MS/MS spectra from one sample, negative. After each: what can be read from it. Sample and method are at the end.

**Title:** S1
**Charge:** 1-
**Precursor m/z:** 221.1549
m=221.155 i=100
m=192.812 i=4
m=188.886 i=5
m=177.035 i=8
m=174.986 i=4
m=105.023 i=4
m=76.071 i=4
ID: Ion formula C14H21O2-; adduct and structure open. Possibly formed in the source. RT 16.0 min. Collision energy 25.

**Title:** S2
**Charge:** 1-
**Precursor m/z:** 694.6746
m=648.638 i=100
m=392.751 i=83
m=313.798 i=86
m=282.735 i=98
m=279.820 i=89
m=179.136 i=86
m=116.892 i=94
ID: Reads as inorganic or metal-containing ion. RT 16.0 min. Collision energy 25.

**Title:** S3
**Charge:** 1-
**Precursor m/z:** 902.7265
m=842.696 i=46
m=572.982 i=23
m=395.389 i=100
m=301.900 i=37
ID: Best ion formula, uncertain: C51H101NO9P-. This scan alone may not settle the call. RT 16.1 min. Collision energy 25.

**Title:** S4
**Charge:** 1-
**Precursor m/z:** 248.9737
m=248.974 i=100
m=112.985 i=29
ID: Reads as inorganic or metal-containing ion. This scan alone may not settle the call. RT 16.1 min. Collision energy 25.

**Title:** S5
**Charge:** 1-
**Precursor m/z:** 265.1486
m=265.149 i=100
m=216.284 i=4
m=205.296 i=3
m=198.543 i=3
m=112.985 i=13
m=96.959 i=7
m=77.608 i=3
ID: Ion formula C12H25O4S-; adduct and structure open. RT 16.1 min. Collision energy 25.

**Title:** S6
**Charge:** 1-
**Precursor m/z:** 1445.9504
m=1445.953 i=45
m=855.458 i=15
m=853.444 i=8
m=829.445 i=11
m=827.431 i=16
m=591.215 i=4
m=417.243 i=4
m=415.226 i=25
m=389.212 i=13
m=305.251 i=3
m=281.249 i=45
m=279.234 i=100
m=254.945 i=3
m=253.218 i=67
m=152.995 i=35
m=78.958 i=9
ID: Best ion formula, uncertain: C79H140NaO17P2-. This ion alone may not settle the call. RT 16.1 min. Collision energy 25.
Assigned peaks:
1445.953 = C79H140NaO17P2- precursor
281.249 = C18H33O2-
279.234 = C18H31O2-
253.218 = C16H29O2-

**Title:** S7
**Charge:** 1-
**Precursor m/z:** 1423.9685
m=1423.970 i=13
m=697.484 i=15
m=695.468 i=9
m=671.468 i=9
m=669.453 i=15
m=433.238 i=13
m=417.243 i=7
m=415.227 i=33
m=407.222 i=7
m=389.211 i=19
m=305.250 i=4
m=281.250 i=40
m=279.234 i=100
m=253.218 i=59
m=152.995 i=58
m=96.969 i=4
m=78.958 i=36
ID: Best ion formula, uncertain: C79H141O17P2-. RT 16.1 min. Collision energy 25.
Assigned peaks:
1423.970 = C79H141O17P2- precursor
433.238 = C21H38O7P-
417.243 = C21H38O6P-
415.227 = C21H36O6P-
407.222 = C19H36O7P-
389.211 = C19H34O6P-
305.250 = C20H33O2-
281.250 = C18H33O2-
279.234 = C18H31O2-
253.218 = C16H29O2-
152.995 = C3H6O5P-

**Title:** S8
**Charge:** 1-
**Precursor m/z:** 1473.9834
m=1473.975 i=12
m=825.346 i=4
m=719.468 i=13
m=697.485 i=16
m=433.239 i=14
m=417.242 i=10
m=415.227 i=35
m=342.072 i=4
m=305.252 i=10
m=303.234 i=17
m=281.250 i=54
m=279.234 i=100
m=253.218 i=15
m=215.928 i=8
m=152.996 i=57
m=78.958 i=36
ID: Best ion formula, uncertain: C83H143O17P2-. This scan alone may not settle the call. RT 16.1 min. Collision energy 25.
Assigned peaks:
1473.975 = C83H143O17P2- precursor
433.239 = C28H33O4-
417.242 = C21H38O6P-
415.227 = C21H36O6P-
303.234 = C20H31O2-
281.250 = C18H33O2-
279.234 = C18H31O2-
253.218 = C16H29O2-
152.996 = C3H6O5P-

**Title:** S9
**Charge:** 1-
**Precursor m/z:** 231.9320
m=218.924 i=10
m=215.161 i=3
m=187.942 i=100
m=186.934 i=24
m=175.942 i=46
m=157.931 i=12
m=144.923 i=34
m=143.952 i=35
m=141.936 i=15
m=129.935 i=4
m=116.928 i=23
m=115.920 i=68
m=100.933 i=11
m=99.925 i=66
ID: Reads as inorganic or metal-containing ion. RT 16.1 min. Collision energy 25.

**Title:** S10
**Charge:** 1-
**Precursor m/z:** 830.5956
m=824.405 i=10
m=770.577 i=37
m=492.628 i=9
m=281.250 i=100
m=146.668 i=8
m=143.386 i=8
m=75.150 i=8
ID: Likely the lipid PC 36:2 (C44H84NO8P, [M+HCOO]-). RT 16.2 min. Collision energy 25.
Assigned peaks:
281.250 = C18H33O2-

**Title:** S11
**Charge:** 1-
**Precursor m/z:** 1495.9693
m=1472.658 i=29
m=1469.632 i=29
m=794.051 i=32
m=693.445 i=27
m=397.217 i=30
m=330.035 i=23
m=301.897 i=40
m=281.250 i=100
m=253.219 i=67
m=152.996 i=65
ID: A weak lead: CL 76:12, C85H142O17P2, [M-H]-. RT 16.2 min. Collision energy 25.
Assigned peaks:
397.217 = C28H29O2-
281.250 = C18H33O2-
253.219 = C16H29O2-
152.996 = C3H6O5P-

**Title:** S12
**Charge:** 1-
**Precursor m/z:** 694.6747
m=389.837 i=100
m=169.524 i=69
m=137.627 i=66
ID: Best ion formula, uncertain: C44H88NO4-. This scan alone may not settle the call. Some main peaks are unassigned, so the spectrum may be mixed. RT 16.2 min. Collision energy 25.

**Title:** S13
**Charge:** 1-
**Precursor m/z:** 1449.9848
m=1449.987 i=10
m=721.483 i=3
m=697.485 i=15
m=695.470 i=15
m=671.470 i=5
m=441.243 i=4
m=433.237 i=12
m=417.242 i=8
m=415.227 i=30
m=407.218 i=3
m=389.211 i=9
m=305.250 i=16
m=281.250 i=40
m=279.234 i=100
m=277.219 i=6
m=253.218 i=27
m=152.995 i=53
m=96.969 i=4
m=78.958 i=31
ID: Best ion formula, uncertain: C81H143O17P2-. RT 16.2 min. Collision energy 25.
Assigned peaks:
1449.987 = C81H143O17P2- precursor
433.237 = C21H38O7P-
417.242 = C21H38O6P-
415.227 = C21H36O6P-
389.211 = C19H34O6P-
305.250 = C20H33O2-
281.250 = C18H33O2-
279.234 = C18H31O2-
277.219 = C18H29O2-
253.218 = C16H29O2-
152.995 = C3H6O5P-

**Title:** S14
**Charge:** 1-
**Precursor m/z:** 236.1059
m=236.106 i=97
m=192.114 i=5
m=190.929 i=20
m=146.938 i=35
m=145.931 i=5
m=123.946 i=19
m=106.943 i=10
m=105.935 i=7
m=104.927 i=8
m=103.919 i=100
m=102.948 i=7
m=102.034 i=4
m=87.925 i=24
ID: Reads as inorganic or metal-containing ion. The spectrum may be mixed. RT 16.2 min. Collision energy 25.

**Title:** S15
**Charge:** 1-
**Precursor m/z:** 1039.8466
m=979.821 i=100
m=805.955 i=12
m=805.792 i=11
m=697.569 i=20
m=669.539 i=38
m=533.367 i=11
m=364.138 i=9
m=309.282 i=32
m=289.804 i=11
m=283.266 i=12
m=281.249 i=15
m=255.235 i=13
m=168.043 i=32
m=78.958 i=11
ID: Best ion formula, uncertain: C60H116N2O9P-. RT 16.2 min. Collision energy 25.

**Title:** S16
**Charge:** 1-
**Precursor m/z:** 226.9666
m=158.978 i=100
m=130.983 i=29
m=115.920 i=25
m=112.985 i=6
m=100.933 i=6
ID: Reads as inorganic or metal-containing ion. RT 16.2 min. Collision energy 25.

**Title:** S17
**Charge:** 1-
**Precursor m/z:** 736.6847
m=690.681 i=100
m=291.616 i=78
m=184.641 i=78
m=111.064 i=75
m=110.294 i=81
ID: Best ion formula, uncertain: C46H90NO5-. This scan alone may not settle the call. Some main peaks are unassigned, so the spectrum may be mixed. RT 16.2 min. Collision energy 25.

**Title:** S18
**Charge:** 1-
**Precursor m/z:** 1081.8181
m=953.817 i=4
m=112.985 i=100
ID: Best ion formula, uncertain: C59H115N2NaO11P-. This ion alone may not settle the call. RT 16.2 min. Collision energy 25.

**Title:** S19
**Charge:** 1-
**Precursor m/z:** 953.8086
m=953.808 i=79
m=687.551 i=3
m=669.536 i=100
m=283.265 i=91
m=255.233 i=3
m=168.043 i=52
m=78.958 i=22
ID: Best ion formula, uncertain: C56H110N2O7P-. This ion alone may not settle the call. RT 16.2 min. Collision energy 25.
Assigned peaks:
953.808 = C56H110N2O7P- precursor
669.536 = C38H74N2O5P-
283.265 = C18H35O2-
168.043 = C4H11NO4P-

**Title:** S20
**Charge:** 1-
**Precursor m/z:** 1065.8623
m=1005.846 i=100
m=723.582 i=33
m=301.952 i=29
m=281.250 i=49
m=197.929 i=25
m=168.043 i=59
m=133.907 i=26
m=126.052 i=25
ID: Ion formula C62H118N2O9P-; adduct and structure open. This scan alone may not settle the call. RT 16.2 min. Collision energy 25.

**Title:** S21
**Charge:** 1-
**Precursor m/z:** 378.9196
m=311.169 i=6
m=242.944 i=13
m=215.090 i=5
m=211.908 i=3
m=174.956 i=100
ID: Reads as inorganic or metal-containing ion. RT 16.3 min. Collision energy 25.

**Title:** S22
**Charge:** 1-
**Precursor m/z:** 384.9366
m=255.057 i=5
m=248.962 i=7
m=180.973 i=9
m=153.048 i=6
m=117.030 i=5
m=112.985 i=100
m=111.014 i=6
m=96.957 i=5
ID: Reads as salt cluster ion (C6O6F9Na2-). RT 16.3 min. Collision energy 25.

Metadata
Species: Homo sapiens
Instrument: ABI Sciex 6600 TripleTOF
Genotype: wild type
Strain: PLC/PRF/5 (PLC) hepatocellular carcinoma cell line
Material: Cultured cells
Sample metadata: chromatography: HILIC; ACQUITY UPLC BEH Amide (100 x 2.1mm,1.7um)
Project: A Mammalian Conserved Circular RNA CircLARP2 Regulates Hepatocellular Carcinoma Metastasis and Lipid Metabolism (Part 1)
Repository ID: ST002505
